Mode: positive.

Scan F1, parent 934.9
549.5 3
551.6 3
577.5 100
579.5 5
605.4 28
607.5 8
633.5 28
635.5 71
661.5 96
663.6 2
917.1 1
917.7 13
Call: Best ion formula, uncertain: C59H116NO6+. RT = 29.9 min

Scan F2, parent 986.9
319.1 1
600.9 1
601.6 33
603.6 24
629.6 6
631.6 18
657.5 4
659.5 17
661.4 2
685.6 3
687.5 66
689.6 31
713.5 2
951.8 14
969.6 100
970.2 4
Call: Best ion formula, uncertain: C63H120NO6+. A better scan would help confirm this. RT = 29.9 min

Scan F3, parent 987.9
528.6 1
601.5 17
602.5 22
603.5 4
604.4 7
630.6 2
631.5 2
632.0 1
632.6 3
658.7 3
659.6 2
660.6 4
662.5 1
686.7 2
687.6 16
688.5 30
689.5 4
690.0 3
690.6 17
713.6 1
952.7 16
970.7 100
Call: Best ion formula, uncertain: C63H120NO6+. The selected precursor is its M+1 isotope peak. RT = 30.4 min

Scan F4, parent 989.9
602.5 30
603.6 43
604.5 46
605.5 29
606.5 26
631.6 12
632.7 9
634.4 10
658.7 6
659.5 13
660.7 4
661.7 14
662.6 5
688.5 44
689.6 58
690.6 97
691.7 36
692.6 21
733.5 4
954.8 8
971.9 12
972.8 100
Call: Best ion formula, uncertain: C63H122NO6+. The selected precursor is its M+1 isotope peak. RT = 30.1 min

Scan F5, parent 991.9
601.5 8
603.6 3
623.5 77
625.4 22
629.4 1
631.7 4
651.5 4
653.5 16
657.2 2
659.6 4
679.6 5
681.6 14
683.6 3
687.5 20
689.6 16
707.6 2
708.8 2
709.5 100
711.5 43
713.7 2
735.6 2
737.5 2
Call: Best ion formula, uncertain: C65H115O6+. A better scan would help confirm this. RT = 30.3 min

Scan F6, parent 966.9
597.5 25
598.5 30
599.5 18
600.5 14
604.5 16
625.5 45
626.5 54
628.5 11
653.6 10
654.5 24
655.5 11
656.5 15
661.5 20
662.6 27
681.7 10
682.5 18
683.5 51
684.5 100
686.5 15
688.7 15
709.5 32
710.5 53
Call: Best ion formula, uncertain: C63H113O6+. The selected precursor is its M+1 isotope peak. RT = 30.3 min

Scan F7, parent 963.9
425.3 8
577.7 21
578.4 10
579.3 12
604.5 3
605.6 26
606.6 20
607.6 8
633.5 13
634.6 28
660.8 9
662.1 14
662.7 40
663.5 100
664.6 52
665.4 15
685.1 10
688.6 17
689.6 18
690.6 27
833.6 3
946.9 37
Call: Best ion formula, uncertain: C61H120NO6+. The selected precursor is its M+1 isotope peak. RT = 30.4 min

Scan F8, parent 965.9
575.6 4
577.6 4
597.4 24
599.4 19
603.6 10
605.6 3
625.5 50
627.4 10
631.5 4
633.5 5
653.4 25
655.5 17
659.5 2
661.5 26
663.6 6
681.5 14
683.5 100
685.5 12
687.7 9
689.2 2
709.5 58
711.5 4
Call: Best ion formula, uncertain: C63H113O6+. A better scan would help confirm this. RT = 30.1 min

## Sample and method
Species: Mus musculus
Acquired on: LTQ-FT Thermo Scientific
Sample: material: hepatocyte lipid droplets; genotype: wild type; treatment: fed normal chow diet; method: phospholipid positive mode LC-MS, FT-ICR
Dataset: MetaboLights MTBLS26 - GNPS Lipidomic analysis of lipid droplets from murine hepatocytes reveals distinct signatures for nutritional stress.
Tags: murine
Repository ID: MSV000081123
